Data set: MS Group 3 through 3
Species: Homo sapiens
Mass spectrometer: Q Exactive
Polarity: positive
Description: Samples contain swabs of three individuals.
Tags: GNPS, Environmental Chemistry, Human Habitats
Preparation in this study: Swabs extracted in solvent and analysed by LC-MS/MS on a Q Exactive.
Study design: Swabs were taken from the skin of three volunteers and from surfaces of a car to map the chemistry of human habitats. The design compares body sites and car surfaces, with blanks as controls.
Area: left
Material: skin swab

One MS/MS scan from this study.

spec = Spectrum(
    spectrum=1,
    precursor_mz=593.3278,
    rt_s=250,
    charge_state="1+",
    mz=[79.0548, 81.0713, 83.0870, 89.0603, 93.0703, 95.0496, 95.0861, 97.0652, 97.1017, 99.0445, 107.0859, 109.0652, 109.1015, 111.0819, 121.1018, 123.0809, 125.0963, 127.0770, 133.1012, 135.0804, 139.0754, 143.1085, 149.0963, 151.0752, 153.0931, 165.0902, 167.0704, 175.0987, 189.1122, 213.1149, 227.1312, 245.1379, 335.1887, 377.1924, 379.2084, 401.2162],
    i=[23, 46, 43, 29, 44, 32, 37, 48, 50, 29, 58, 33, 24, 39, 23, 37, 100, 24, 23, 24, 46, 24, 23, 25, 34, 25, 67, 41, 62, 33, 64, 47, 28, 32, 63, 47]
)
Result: Small ions: 149.0963 C10H13O+, 133.1012 C10H13+, 121.1018 C9H13+, 109.1015 C8H13+, 109.0652 C7H9O+, 107.0859 C8H11+, 99.0445 C5H7O2+, 97.1017 C7H13+, 97.0652 C6H9O+, 95.0861 C7H11+, 95.0496 C6H7O+, 93.0703 C7H9+, 89.0603 C4H9O2+, 79.0548 C6H7+. Often a marker: 89.0603 (polyethylene glycol unit); isomers are possible. Candidate ion formulas, none certain: C27H49N2O12+, score 0.09.
